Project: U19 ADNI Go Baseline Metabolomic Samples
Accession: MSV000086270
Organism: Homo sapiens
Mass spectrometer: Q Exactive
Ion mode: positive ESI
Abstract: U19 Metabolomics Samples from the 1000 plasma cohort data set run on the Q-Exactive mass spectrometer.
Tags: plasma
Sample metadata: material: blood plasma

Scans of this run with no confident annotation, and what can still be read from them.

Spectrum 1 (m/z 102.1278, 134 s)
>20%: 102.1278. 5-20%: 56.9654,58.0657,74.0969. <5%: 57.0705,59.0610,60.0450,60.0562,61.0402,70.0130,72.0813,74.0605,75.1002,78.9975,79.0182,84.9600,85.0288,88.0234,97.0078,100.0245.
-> Neutral losses: C2H4 to 74.0969, C2H7N to 57.0705. Tentatively Triethylamine, CCN(CC)CC (C6H15N, [M+H]+).

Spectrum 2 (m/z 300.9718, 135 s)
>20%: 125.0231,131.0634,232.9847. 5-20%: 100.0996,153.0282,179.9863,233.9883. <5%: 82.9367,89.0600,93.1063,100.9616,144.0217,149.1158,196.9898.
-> Reads as inorganic or metal-containing ion. This scan alone may not settle the call. Confidence 0.78.

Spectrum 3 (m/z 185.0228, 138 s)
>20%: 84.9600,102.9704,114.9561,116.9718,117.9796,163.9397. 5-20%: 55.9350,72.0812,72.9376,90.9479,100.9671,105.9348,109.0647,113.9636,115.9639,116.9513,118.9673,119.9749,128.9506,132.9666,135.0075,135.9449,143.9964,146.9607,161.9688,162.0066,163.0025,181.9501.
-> Reads as inorganic or metal-containing ion. Confidence 0.80.

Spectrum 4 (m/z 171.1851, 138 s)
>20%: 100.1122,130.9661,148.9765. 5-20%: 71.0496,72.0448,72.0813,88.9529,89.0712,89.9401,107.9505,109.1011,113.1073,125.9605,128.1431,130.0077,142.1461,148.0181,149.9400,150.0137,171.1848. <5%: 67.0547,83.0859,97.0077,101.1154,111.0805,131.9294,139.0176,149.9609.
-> C10H23N2+; most likely C10H22N2 as [M+H]+. No structure assigned. Confidence 0.86.
Possible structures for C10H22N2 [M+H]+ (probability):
- N,N,N',N'-tetraethylethene-1,2-diamine, CCN(C=CN(CC)CC)CC: 0.17
- something else: 0.83

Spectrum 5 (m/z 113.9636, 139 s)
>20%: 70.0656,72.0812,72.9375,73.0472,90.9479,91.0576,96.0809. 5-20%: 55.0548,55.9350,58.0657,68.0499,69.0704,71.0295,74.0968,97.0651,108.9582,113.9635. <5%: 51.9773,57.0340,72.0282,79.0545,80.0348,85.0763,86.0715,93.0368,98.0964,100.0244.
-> Likely iron adduct ion: FeC2H4NO+. This scan alone may not settle the call. Confidence 0.95.

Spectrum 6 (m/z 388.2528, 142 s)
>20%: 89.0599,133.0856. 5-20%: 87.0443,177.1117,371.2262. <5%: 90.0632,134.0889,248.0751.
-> Neutral losses: NH3 to 371.2262. Likely Octaethylene glycol, OCCOCCOCCOCCOCCOCCOCCOCCO (C16H34O9, [M+NH4]+). Class: Organooxygen compounds. Confidence 0.90.
Possible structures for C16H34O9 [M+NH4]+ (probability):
- Octaethylene glycol, OCCOCCOCCOCCOCCOCCOCCOCCO: 0.90
- something else: 0.10

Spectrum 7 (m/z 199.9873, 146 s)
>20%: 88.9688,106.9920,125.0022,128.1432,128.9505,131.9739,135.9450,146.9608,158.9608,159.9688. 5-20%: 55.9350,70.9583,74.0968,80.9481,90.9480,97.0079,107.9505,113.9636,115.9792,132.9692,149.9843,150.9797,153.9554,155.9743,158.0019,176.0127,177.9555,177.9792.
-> Reads as inorganic or metal-containing ion. Confidence 0.80.

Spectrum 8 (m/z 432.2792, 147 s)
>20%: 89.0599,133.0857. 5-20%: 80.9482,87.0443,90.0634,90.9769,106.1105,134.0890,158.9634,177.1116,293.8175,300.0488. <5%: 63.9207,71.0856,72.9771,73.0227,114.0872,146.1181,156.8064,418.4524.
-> Likely Nonaethylene glycol, OCCOCCOCCOCCOCCOCCOCCOCCOCCO (C18H38O10, [M+NH4]+). Class: Organooxygen compounds. This scan alone may not settle the call. Confidence 0.72.
Possible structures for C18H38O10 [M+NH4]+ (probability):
- Nonaethylene glycol, OCCOCCOCCOCCOCCOCCOCCOCCOCCO: 0.72
- something else: 0.28

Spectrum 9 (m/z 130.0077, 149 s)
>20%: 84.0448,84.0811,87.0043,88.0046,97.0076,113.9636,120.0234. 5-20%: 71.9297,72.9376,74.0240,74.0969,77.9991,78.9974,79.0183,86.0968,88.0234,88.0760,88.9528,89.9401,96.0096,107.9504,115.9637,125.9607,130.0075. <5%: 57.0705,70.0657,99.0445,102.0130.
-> Not annotated.

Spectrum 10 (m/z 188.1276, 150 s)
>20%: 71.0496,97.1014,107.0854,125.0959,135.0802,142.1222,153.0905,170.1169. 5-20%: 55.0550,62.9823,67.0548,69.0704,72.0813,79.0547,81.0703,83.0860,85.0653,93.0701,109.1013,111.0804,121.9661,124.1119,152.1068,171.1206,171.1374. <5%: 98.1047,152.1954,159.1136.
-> Neutral losses: H2O to 170.1169, H2O + NH3 to 153.0905, CH2O2 to 142.1222, CH2O2 + H2O to 124.1119. Tentatively 9-amino-9-oxononanoic acid, NC(=O)CCCCCCCC(=O)O (C9H17NO3, [M+H]+). Class: Fatty Acyls. Confidence 0.50.
Possible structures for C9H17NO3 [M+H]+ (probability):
- 9-amino-9-oxononanoic acid, NC(=O)CCCCCCCC(=O)O: 0.50
- 8-amino-7-oxononanoic acid, CC(N)C(=O)CCCCCC(=O)O: 0.07
- 8-amino-2-methyl-8-oxooctanoic acid, CC(CCCCCC(N)=O)C(=O)O: 0.05
- something else: 0.38

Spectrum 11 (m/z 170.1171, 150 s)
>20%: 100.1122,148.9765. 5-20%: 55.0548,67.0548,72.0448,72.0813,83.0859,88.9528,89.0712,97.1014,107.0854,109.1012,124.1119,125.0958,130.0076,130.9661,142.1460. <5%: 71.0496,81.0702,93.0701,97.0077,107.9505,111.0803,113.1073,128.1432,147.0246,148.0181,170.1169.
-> C9H16NO2+; most likely C9H15NO2 as [M+H]+. No structure assigned. Confidence 0.81.

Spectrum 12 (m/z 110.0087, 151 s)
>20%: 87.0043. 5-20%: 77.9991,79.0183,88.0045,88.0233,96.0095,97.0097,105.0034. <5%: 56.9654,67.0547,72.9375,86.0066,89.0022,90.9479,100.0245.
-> Likely magnesium adduct ion: MgC3H4NO2+. Confidence 0.94.

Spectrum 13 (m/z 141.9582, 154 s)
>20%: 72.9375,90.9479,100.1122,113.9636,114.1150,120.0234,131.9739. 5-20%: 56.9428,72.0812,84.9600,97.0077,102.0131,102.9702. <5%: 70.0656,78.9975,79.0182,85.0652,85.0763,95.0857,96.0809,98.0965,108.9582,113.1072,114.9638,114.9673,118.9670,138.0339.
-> Reads as inorganic or metal-containing ion. Confidence 0.80.

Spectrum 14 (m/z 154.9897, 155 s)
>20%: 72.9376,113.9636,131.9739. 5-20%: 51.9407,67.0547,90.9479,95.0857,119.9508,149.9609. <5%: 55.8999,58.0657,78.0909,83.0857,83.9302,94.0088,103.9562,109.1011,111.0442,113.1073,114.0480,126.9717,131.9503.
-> Reads as inorganic or metal-containing ion. Confidence 0.80.

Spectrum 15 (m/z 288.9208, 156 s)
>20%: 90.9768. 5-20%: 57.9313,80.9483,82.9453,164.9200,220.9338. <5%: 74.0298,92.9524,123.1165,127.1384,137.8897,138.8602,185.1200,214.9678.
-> Reads as inorganic or metal-containing ion. Confidence 0.80.

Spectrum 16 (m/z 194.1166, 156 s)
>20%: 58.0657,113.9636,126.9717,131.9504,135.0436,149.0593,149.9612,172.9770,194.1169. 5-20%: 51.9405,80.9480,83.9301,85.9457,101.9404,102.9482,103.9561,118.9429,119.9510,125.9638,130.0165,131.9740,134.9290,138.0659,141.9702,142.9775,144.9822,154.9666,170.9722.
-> Neutral losses: C2H7N to 149.0593, C3H9N to 135.0436. Ion formula probably C11H16NO2+. This scan alone may not settle the call. Much of the strong signal is not assigned to this ion.

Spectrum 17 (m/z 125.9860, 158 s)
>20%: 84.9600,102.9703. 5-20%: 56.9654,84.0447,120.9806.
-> Likely calcium adduct ion: CaC3H4NO2+. Confidence 0.65.

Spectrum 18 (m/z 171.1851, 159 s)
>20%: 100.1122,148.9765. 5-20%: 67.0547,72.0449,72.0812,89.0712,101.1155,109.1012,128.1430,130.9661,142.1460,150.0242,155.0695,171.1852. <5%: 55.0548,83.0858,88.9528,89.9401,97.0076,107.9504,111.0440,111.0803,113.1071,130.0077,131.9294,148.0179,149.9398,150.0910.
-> C10H23N2+; most likely C10H22N2 as [M+H]+. No structure assigned. Confidence 0.85.
Possible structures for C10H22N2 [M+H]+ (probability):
- N,N,N',N'-tetraethylethene-1,2-diamine, CCN(C=CN(CC)CC)CC: 0.17
- something else: 0.83

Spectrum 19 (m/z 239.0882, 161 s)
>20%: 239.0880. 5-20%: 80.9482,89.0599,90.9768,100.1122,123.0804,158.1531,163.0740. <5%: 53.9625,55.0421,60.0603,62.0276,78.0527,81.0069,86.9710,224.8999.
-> Composition C10H16NaO5+; not identified further. This ion alone may not settle the call.
